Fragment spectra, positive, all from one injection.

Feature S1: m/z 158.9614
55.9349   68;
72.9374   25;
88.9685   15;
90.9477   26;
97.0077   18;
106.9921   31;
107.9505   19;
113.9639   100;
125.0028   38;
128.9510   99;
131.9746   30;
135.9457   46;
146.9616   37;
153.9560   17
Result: Reads as inorganic or metal-containing ion. Confidence 0.80. Eluted at 3 s.

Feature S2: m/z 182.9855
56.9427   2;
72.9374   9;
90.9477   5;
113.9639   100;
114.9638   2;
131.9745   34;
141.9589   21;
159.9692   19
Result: Reads as inorganic or metal-containing ion. Confidence 0.80. Eluted at 3 s.

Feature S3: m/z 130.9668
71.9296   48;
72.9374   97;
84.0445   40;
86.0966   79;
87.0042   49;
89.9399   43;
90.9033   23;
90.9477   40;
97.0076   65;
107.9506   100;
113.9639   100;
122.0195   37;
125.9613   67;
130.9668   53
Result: Likely iron adduct ion: FeC2H5NO2+. Confidence 0.97. Eluted at 4 s.

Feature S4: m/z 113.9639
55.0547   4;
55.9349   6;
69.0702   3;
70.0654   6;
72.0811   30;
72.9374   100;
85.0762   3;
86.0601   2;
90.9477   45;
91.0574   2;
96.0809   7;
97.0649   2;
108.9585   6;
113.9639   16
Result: Likely iron adduct ion: FeC2H4NO+. This scan alone may not settle the call. Confidence 0.95. Eluted at 4 s.

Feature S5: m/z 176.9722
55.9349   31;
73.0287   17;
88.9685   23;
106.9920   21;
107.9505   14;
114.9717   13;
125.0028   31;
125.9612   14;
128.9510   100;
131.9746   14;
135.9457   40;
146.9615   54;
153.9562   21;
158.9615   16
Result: Reads as inorganic or metal-containing ion. Confidence 0.80. Eluted at 5 s.

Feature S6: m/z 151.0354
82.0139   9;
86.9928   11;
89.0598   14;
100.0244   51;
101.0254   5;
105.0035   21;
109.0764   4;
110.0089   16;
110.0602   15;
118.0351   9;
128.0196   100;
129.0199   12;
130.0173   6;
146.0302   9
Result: Likely magnesium adduct ion: MgC5H7N2O2+. Confidence 0.79. Eluted at 5 s.

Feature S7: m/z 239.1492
73.0289   31 <C3H5O2+ loss of C7H18O4>;
84.9599   8;
87.0443   12 <C4H7O2+ loss of C6H16O4>;
89.0598   100 <C4H9O2+ loss of C6H14O4>;
90.9769   11;
100.1122   10;
107.0861   9 <C8H11+ loss of C2H12O6>;
123.0808   23 <C8H11O+ loss of C2H12O5>;
133.0865   39 <C6H13O3+ loss of C4H10O3>;
139.0756   10 <C8H11O2+ loss of C2H12O4>;
176.1820   8;
195.1230   35 <C8H19O5+ loss of C2H4O>;
216.9511   10;
225.1817   8
Result: [M+H]+ of C10H22O6; best candidate, uncertain: pentaethylene glycol, OCCOCCOCCOCCOCCO. Confidence 0.58. Eluted at 6 s.
Structure candidates for C10H22O6 [M+H]+, most likely first: pentaethylene glycol, OCCOCCOCCOCCOCCO: 0.58 | something else: 0.42

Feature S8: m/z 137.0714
55.9349   12;
67.0546   8 <C5H7+ loss of C2H2N2O>;
81.0701   10 <C6H9+ loss of CN2O>;
82.0653   12 <C5H8N+ loss of C2HNO>;
91.0542   8;
95.0605   47 <C5H7N2+ loss of C2H2O>;
95.0856   8;
96.0444   18 <C5H6NO+ loss of C2H3N>;
110.0600   14 <C6H8NO+ loss of HCN>;
111.0555   7 <C5H7N2O+ loss of C2H2>;
113.9640   13;
120.0447   6 <C7H6NO+ loss of NH3>;
128.9510   31;
137.0714   100 <C7H9N2O+ (precursor)>
Result: Tentative composition C7H9N2O+. This scan alone may not settle the call. Confidence 0.89. Eluted at 8 s.

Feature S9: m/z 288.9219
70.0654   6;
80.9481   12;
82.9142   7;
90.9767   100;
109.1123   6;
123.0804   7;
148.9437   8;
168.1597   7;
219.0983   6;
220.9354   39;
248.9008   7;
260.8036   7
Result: Reads as inorganic or metal-containing ion. Confidence 0.80. Eluted at 13 s.

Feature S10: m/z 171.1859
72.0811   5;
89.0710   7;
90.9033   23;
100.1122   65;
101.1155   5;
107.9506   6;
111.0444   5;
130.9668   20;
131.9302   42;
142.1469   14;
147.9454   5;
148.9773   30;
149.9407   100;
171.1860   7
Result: Likely formula C10H22N2 ([M+H]+, ion C10H23N2+). Some main peaks are unassigned, so the spectrum may be mixed. Eluted at 14 s.

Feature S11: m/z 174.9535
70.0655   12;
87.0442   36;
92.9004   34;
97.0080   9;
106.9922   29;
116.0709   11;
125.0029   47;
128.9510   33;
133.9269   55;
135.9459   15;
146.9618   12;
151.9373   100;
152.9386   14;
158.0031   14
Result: Unassigned. Eluted at 14 s.

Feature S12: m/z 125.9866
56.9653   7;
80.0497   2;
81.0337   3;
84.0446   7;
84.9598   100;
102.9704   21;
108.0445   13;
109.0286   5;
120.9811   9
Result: Likely calcium adduct ion: CaC3H4NO2+. Confidence 0.65. Eluted at 14 s.

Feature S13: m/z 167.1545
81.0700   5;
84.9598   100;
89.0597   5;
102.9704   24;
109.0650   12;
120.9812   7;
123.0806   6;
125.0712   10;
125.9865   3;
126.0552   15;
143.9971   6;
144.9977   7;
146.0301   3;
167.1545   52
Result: Tentative composition C10H19N2+. The call may need more than this one scan. Some main peaks are unassigned, so the spectrum may be mixed. Eluted at 16 s.

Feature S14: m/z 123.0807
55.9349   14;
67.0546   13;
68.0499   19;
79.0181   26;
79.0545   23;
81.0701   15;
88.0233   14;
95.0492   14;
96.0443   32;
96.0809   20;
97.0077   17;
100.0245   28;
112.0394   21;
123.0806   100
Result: Likely formula C8H10O ([M+H]+, ion C8H11O+). Eluted at 16 s.

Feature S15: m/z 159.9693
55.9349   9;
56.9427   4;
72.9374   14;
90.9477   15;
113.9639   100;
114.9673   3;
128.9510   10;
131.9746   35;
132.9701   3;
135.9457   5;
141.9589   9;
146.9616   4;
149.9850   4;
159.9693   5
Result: Reads as inorganic or metal-containing ion. Confidence 0.80. Eluted at 17 s.

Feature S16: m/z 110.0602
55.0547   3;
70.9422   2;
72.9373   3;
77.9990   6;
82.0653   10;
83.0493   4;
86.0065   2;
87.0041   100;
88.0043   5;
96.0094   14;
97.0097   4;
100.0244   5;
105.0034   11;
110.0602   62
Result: Tentative composition C6H8NO+. This scan alone may not settle the call. Some main peaks are unassigned, so the spectrum may be mixed. Eluted at 18 s.

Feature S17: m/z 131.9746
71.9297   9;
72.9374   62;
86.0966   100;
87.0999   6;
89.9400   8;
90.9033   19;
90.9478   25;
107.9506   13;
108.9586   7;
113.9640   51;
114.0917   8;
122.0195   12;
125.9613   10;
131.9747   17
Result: Likely iron adduct ion: FeC2H6NO2+. Confidence 0.97. Eluted at 19 s.

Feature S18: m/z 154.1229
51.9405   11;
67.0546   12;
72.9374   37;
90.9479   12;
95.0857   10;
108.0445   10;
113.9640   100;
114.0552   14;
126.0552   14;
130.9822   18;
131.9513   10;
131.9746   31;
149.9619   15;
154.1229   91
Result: Tentative composition C9H16NO+. This scan alone may not settle the call. Some main peaks are unassigned, so the spectrum may be mixed. Eluted at 20 s.

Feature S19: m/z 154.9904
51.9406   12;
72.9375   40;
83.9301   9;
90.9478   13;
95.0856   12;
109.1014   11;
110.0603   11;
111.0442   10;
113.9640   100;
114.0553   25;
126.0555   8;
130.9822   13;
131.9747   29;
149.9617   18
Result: Likely iron adduct ion: FeC4H7N2O+. Confidence 0.97. Eluted at 21 s.

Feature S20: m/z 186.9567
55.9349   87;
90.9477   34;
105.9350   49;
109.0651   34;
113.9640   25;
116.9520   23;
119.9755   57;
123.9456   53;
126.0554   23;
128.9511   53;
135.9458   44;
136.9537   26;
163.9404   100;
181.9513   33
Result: Reads as inorganic or metal-containing ion. Confidence 0.80. Eluted at 21 s.

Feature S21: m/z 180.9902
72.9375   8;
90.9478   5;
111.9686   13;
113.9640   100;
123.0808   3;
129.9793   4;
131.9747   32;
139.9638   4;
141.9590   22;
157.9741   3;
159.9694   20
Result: Reads as inorganic or metal-containing ion. Confidence 0.80. Eluted at 22 s.

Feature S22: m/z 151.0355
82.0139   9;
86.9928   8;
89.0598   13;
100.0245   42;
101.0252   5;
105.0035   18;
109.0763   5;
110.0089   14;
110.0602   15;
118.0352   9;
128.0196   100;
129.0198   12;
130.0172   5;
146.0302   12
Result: Likely magnesium adduct ion: MgC5H7N2O2+. Confidence 0.79. Eluted at 26 s.

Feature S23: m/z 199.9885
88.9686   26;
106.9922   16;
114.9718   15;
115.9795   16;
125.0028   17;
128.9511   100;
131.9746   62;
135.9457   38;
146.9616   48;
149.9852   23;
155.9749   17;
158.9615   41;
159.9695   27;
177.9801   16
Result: Reads as inorganic or metal-containing ion. Confidence 0.80. Eluted at 28 s.

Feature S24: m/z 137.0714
55.9349   11;
82.0653   6 <C5H8N+ loss of C2HNO>;
88.9686   5;
91.0543   9;
95.0605   40 <C5H7N2+ loss of C2H2O>;
95.0856   7;
96.0446   17 <C5H6NO+ loss of C2H3N>;
110.0602   14 <C6H8NO+ loss of HCN>;
110.0966   6;
111.0555   8 <C5H7N2O+ loss of C2H2>;
113.9638   8;
120.0448   5 <C7H6NO+ loss of NH3>;
128.9511   20;
137.0714   100 <C7H9N2O+ (precursor)>
Result: Tentative composition C7H9N2O+. This scan alone may not settle the call. Confidence 0.89. Eluted at 29 s.

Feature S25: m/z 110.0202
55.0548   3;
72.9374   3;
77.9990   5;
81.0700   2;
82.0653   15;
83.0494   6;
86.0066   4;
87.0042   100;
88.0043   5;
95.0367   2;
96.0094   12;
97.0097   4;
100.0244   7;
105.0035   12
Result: Likely magnesium adduct ion: MgC2H4N3O+. Confidence 0.91. Eluted at 29 s.

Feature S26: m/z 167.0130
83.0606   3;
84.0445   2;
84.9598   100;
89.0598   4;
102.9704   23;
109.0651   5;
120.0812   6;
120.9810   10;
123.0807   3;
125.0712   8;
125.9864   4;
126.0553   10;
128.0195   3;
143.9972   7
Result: Reads as inorganic or metal-containing ion. Confidence 0.80. Eluted at 32 s.

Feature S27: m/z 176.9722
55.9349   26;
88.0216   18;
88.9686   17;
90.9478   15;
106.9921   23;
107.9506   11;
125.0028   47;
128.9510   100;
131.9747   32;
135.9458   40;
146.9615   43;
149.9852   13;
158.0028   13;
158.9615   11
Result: Reads as inorganic or metal-containing ion. Confidence 0.80. Eluted at 35 s.

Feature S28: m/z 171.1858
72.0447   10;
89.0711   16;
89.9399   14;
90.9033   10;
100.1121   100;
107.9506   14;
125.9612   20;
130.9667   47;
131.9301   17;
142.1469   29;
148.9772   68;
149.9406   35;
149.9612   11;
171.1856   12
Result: Likely formula C10H22N2 ([M+H]+, ion C10H23N2+). Some main peaks are unassigned, so the spectrum may be mixed. Eluted at 35 s.

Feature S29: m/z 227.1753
80.9481   11;
83.0858   12 <C6H11+ loss of C6H12N2O2>;
90.9768   62;
100.1122   100 <C6H14N+ loss of C6H9NO2>;
109.0650   12 <C7H9O+ loss of C5H14N2O>;
123.0807   15 <C8H11O+ loss of C4H12N2O>;
126.0556   8 <C6H8NO2+ loss of C6H15N>;
128.9509   9;
158.9648   7;
163.0755   7;
163.9405   15;
169.0863   14;
209.1654   23 <C12H21N2O+ loss of H2O>;
227.1757   48 <C12H23N2O2+ (precursor)>
Result: Tentative composition C12H23N2O2+. Confidence 0.81. Eluted at 36 s.
Structure candidates for C12H22N2O2 [M+H]+, most likely first: 1,8-diazacyclotetradecane-2,7-dione, O=C1CCCCC(=O)NCCCCCCN1: 0.23 | something else: 0.77

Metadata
Mass spectrometer: Q Exactive
Run type: blank
Data set: Mono-Colonized GF Reporter Mice
